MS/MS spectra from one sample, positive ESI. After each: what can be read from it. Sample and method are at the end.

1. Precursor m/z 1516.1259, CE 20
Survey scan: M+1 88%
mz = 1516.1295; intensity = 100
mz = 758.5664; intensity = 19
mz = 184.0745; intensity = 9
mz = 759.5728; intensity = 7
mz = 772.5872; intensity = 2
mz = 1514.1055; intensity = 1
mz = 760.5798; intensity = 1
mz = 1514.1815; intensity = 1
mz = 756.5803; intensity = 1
Ion formula C84H161N2O16P2+; adduct and structure open. Another ion of the same compound would help confirm this. tR 4.2 min.

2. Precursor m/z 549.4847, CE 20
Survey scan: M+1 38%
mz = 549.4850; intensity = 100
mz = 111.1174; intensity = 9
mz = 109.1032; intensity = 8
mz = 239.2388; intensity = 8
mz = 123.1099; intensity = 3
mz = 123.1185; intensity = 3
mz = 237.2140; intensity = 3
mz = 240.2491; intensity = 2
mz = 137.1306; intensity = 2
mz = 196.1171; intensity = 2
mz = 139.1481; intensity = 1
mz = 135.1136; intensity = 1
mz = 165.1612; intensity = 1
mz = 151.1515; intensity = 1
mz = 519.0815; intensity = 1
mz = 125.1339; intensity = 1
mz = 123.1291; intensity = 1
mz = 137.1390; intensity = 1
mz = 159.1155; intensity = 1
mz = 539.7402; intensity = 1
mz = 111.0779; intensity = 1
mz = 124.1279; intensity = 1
Ion formula probably C35H65O4+. tR 3.9 min.

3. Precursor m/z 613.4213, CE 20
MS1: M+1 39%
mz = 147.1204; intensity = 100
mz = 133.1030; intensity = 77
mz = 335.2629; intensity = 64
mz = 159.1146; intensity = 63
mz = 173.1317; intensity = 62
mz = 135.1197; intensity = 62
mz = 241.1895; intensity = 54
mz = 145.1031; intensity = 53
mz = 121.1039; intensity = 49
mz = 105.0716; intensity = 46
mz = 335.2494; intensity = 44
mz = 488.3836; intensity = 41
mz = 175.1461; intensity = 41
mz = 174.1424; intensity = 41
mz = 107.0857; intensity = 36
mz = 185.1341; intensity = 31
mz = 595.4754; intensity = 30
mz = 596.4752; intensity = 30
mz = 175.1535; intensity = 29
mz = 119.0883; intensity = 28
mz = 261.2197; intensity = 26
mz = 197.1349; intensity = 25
Ion formula probably C41H57O4+. Much of the strong signal is not assigned to this ion. tR 3.5 min.

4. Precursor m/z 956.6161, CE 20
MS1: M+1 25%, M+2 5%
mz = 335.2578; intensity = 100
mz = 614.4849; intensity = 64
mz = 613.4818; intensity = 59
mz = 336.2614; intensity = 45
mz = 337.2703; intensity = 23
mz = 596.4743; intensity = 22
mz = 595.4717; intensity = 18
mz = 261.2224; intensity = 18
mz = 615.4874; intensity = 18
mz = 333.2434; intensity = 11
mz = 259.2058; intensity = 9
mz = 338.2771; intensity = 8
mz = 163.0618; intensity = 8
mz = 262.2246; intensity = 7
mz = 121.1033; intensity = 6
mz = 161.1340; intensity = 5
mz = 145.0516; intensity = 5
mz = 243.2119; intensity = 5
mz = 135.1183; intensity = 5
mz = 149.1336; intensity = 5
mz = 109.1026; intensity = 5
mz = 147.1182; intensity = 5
Ion formula probably C51H91NO13P+. A better scan would help confirm this. Confidence 0.73. tR 3.5 min.

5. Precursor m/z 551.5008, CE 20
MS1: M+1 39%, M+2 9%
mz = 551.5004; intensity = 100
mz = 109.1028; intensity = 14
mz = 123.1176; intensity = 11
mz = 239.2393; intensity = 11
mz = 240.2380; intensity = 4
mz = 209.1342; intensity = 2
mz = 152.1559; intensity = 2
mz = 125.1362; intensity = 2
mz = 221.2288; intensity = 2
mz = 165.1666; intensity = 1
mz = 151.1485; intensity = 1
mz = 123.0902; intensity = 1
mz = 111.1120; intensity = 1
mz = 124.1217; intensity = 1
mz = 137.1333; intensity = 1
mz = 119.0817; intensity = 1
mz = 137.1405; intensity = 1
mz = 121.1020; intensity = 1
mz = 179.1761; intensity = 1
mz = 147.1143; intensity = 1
Fragment formulas: 151.1485 C11H19+, 123.1176 C9H15+. Ion formula probably C35H67O4+. tR 4.0 min.

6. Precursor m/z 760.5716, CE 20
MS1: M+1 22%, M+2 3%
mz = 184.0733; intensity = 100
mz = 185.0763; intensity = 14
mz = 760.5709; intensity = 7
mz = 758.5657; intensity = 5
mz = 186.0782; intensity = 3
Probably PC 34:2, C42H80NO8P, as [M+H]+. What was isolated is the M+2 isotope of that ion. Confidence 0.76. tR 4.2 min.

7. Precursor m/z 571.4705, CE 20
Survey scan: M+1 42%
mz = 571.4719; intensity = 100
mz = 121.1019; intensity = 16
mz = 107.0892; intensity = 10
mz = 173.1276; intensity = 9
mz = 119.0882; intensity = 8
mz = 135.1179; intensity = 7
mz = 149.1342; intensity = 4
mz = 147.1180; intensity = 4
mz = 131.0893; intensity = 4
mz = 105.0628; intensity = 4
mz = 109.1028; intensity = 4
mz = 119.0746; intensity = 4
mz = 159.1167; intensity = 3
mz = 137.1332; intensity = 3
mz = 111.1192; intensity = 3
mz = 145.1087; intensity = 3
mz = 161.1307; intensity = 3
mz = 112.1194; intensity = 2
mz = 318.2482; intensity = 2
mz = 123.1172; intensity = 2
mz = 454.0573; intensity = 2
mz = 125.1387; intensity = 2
By mass alone: 159.1167 C12H15+, 137.1332 C10H17+, 123.1172 C9H15+. tR 3.6 min.

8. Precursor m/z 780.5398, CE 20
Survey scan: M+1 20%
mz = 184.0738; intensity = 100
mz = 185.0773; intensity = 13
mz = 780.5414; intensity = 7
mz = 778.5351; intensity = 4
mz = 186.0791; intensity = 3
Probably PC 36:6, C44H76NO8P, as [M+H]+. What was isolated is the M+2 isotope of that ion. Confidence 0.85. tR 3.6 min.

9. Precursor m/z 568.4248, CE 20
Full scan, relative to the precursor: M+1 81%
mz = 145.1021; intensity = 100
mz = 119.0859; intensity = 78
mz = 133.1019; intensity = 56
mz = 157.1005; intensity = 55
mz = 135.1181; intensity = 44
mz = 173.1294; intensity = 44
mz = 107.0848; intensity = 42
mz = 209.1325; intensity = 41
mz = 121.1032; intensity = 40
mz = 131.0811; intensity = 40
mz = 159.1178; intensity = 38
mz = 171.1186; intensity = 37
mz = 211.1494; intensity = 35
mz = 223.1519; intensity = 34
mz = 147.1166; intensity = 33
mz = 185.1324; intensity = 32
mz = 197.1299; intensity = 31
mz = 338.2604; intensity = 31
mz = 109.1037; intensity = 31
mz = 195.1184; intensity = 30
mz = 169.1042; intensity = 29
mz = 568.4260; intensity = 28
By mass alone: 159.1178 C12H15+, 157.1005 C12H13+, 147.1166 C11H15+, 145.1021 C11H13+, 133.1019 C10H13+, 131.0811 C5H11N2O2+, 119.0859 C9H11+, 107.0848 C8H11+. tR 3.5 min.

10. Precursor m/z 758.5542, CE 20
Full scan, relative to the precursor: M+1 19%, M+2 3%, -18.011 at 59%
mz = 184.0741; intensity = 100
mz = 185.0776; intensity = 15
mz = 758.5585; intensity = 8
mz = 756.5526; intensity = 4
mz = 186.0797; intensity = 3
Probably PC 34:3, C42H78NO8P, as [M+H]+. What was isolated is the M+2 isotope of that ion. Confidence 0.81. tR 4.0 min.

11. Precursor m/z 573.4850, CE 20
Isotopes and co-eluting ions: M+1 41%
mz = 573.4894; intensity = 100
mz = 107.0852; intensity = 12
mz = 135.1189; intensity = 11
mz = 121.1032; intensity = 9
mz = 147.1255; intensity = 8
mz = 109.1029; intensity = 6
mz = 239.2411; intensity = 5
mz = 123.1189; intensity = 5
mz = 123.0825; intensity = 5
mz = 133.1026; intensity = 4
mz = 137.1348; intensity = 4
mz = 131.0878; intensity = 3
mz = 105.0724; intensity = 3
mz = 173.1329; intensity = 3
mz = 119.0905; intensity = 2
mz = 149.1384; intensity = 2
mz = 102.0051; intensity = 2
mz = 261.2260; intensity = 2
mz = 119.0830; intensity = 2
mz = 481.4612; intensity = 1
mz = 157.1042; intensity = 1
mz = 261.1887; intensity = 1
Ion formula probably C37H65O4+. tR 3.6 min.

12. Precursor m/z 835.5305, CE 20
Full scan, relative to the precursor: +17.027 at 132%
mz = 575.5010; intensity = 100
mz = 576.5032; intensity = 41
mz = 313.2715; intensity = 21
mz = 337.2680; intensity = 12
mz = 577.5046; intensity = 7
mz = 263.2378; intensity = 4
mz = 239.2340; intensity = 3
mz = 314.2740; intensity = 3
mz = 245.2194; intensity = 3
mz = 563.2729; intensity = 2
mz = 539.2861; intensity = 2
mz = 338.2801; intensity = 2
Probably PI 34:2, C43H79O13P, as [M+H]+. Another ion of the same compound would help confirm this. Confidence 0.75. tR 3.7 min.

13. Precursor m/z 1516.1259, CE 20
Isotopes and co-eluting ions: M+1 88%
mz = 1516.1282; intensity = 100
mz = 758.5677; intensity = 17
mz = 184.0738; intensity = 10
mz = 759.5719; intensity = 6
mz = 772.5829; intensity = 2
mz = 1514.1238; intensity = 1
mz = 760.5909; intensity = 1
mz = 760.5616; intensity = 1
Ion formula C84H161N2O16P2+; adduct and structure open. Another ion of the same compound would help confirm this. tR 4.2 min.

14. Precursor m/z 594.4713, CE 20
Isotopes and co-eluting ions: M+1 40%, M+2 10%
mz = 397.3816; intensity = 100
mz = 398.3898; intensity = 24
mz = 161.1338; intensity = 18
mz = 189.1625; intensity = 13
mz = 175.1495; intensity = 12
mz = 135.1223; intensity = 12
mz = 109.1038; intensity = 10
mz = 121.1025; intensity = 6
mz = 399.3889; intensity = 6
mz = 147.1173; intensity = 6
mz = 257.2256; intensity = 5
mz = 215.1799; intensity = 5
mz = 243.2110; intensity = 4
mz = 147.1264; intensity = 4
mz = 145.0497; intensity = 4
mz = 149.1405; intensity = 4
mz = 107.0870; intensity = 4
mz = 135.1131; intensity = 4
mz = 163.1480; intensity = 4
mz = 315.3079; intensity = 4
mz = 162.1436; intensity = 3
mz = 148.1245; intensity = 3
Likely formula C35H60O6 ([M+NH4]+, ion C35H64NO6+). Likely class: Steroids and steroid derivatives. A better scan would help confirm this. Confidence 0.92. tR 3.4 min.
Chance of each structure for C35H60O6 [M+NH4]+: Daucosterol, CCC(CCC(C)C1CCC2C3CC=C4CC(OC5OC(CO)C(O)C(O)C5O)CCC4(C)C3CCC12C)C(C)C (0.39); CC(C)C(C)CCC(C)C1CCC2C3=CCC4C(C)C(OC5OC(CO)C(O)C(O)C5O)CCC4(C)C3CCC21C (0.07); CCC(CCC(C)C1CCC2C3CC=C4C(OC5OC(CO)C(O)C(O)C5O)CCCC4(C)C3CCC12C)C(C)C (0.05); CCC(CCCC1CCC2C3CC=C4CC(OC5OC(CO)C(O)C(O)C5O)CCC4(C)C3C(C)CC12C)C(C)C (0.03); none of these (0.46)

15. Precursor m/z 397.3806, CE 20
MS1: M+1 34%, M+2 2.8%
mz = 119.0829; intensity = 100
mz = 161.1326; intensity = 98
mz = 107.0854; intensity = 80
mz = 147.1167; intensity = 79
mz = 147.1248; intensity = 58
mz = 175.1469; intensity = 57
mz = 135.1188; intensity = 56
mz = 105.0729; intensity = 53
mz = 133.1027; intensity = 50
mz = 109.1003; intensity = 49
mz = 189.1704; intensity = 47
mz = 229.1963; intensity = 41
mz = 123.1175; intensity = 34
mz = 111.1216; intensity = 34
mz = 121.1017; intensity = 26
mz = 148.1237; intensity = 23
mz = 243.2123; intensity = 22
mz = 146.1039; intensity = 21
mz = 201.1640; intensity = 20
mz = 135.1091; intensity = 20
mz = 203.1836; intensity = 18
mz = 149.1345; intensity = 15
Ion formula probably C29H49+. May be an in-source fragment. tR 3.4 min.

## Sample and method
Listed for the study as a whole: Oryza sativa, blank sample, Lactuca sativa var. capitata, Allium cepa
Instrument: Waters Xevo G2 Q-Tof
Sample metadata: tissue: leaf, stem; growth med: soil (promix and vermiculite); organism: Corchorus olitorius
Project: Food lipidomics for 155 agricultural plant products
